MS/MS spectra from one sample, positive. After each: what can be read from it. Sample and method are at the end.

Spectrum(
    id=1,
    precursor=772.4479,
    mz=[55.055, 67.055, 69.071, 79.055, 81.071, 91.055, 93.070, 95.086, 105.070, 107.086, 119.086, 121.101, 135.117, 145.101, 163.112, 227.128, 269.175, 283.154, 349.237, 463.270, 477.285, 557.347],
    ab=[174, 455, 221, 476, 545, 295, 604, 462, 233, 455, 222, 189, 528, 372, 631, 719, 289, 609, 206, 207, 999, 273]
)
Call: C39H66NO14+; most likely C39H62O14 as [M+NH4]+. No structure assigned. Collision energy 27.5.

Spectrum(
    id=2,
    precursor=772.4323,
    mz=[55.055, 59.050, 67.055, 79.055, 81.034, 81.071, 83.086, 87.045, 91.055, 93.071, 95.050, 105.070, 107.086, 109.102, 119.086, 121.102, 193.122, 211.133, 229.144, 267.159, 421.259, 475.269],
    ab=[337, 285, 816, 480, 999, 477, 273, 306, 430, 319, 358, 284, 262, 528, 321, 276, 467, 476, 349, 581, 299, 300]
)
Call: By mass alone: 121.102 C9H13+, 119.086 C9H11+, 109.102 C8H13+, 105.070 C8H9+, 95.050 C6H7O+, 93.071 C7H9+, 91.055 C7H7+, 87.045 C4H7O2+. Formula: undetermined. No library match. Collision energy 27.5.

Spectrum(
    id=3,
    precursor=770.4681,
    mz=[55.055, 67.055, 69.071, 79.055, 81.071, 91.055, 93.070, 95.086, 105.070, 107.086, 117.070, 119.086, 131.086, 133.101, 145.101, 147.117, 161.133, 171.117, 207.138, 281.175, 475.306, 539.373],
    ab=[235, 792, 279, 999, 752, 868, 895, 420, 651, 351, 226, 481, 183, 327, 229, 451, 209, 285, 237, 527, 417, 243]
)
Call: By mass alone: 147.117 C11H15+, 133.101 C10H13+, 119.086 C9H11+, 107.086 C8H11+, 105.070 C8H9+, 95.086 C7H11+, 93.070 C7H9+, 91.055 C7H7+. Formula: undetermined. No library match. Collision energy 27.5.

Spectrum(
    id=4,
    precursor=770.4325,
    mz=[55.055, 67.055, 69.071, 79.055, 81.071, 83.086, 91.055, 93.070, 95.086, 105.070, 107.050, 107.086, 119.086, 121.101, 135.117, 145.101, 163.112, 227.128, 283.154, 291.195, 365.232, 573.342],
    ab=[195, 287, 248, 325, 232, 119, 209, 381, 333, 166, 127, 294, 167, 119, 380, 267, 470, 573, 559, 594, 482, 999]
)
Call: C39H64NO14+; most likely C39H60O14 as [M+NH4]+. No structure assigned. Collision energy 27.5.

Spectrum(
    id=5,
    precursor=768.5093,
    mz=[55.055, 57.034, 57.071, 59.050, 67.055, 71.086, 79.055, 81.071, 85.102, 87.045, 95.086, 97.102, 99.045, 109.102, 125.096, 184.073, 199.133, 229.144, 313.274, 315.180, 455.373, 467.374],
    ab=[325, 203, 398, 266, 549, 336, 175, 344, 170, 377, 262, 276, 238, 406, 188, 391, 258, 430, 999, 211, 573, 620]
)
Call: By mass alone: 125.096 C8H13O+, 109.102 C8H13+, 99.045 C5H7O2+, 95.086 C7H11+, 87.045 C4H7O2+, 81.071 C6H9+. Formula: undetermined. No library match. Collision energy 27.5.

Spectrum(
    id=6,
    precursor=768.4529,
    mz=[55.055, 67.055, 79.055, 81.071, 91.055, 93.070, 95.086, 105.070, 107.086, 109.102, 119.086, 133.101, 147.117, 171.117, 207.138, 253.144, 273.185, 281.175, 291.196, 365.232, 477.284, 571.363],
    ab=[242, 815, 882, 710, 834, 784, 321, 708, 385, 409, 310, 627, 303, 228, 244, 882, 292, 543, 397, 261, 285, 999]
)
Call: Main product ions: 571.363 C34H51O7+, 79.055 C6H7+. C40H66NO13+; most likely C40H62O13 as [M+NH4]+. No structure assigned. Collision energy 27.5.

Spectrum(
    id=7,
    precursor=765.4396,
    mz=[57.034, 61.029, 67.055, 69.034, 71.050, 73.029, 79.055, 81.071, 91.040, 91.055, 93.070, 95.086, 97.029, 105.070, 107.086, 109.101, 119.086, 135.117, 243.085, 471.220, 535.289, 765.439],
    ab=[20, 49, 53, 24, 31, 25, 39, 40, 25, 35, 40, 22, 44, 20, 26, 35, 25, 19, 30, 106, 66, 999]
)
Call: By mass alone: 119.086 C9H11+, 109.101 C8H13+, 107.086 C8H11+, 97.029 C5H5O2+, 93.070 C7H9+, 91.055 C7H7+, 81.071 C6H9+, 69.034 C4H5O+. Formula: undetermined. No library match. Collision energy 27.5.

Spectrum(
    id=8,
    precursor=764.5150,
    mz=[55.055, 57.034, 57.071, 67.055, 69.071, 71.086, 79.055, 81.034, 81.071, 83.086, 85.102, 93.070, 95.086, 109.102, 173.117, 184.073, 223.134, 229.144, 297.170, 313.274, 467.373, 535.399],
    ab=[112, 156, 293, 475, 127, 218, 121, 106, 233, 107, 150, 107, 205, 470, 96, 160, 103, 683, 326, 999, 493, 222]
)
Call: By mass alone: 173.117 C9H17O3+, 109.102 C8H13+, 95.086 C7H11+, 93.070 C7H9+. Formula: undetermined. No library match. Collision energy 27.5.

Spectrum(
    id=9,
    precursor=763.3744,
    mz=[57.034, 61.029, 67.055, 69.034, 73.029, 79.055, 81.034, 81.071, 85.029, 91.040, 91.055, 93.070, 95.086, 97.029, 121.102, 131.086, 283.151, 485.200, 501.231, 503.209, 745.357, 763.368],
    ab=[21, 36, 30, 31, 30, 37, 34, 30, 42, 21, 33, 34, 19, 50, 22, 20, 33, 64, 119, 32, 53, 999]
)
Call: By mass alone: 121.102 C9H13+, 97.029 C5H5O2+, 93.070 C7H9+, 91.055 C7H7+, 91.040 C3H7O3+, 85.029 C4H5O2+, 81.071 C6H9+, 81.034 C5H5O+. Formula: undetermined. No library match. Collision energy 27.5.

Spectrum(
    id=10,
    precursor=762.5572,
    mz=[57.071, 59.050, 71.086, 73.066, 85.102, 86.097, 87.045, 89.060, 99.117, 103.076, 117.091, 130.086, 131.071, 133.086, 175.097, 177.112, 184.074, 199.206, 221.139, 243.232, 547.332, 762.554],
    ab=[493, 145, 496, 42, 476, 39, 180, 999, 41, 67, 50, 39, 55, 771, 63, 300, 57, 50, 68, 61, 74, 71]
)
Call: Peaks explained: 133.086 C6H13O3+, 89.060 C4H9O2+. C37H80NO14+; most likely C37H76O14 as [M+NH4]+. No structure assigned. Collision energy 27.5.
Structure candidates for C37H76O14 [M+NH4]+, most likely first: CCCCCCCCCCCOCCOCCOCCOCCOCCOCCOCCOCCOCCOCCOCCOCCOCCO: 0.46; not listed: 0.54

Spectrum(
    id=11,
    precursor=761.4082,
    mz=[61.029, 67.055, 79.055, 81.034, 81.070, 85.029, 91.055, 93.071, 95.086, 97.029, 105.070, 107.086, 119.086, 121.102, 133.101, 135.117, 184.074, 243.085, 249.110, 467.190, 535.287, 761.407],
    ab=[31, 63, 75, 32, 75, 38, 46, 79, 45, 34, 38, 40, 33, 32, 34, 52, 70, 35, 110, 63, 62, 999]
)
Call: By mass alone: 135.117 C10H15+, 107.086 C8H11+, 105.070 C8H9+, 97.029 C5H5O2+, 95.086 C7H11+, 93.071 C7H9+, 91.055 C7H7+, 81.070 C6H9+. Formula: undetermined. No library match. Collision energy 27.5.

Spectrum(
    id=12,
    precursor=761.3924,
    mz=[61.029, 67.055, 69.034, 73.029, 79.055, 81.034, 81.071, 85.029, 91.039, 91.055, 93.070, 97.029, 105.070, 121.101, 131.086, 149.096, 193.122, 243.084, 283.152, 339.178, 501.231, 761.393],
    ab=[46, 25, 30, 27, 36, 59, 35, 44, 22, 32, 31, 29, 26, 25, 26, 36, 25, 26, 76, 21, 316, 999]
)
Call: C35H62NaO16+; most likely C35H62O16 as [M+Na]+. No structure assigned. Collision energy 27.5.

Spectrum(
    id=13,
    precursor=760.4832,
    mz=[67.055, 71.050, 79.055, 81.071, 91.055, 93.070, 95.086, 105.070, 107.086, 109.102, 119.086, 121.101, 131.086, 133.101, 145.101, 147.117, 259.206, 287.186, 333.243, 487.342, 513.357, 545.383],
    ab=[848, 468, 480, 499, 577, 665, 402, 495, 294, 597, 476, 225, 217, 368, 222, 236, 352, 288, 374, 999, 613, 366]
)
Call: By mass alone: 133.101 C10H13+, 119.086 C9H11+, 109.102 C8H13+, 107.086 C8H11+, 105.070 C8H9+, 95.086 C7H11+, 93.070 C7H9+, 91.055 C7H7+. Formula: undetermined. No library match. Collision energy 27.5.

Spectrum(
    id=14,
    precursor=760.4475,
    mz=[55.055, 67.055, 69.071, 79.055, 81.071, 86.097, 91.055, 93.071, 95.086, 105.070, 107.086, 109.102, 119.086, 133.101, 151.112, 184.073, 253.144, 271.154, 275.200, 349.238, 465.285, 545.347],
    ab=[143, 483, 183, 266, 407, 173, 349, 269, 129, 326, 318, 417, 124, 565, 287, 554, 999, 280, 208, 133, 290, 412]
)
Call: By mass alone: 151.112 C10H15O+, 133.101 C10H13+, 109.102 C8H13+, 107.086 C8H11+, 105.070 C8H9+, 93.071 C7H9+, 91.055 C7H7+, 81.071 C6H9+. Formula: undetermined. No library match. Collision energy 27.5.

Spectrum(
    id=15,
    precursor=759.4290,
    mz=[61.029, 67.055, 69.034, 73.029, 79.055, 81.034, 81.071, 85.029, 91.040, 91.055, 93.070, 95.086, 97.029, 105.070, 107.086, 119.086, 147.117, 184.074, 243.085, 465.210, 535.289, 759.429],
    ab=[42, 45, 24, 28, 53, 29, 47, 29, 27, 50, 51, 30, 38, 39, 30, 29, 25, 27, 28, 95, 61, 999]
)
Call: Ion formula probably C40H64NaO12+. Collision energy 27.5.

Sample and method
Study organism: Coffea arabica
MS platform: Q Exactive
Data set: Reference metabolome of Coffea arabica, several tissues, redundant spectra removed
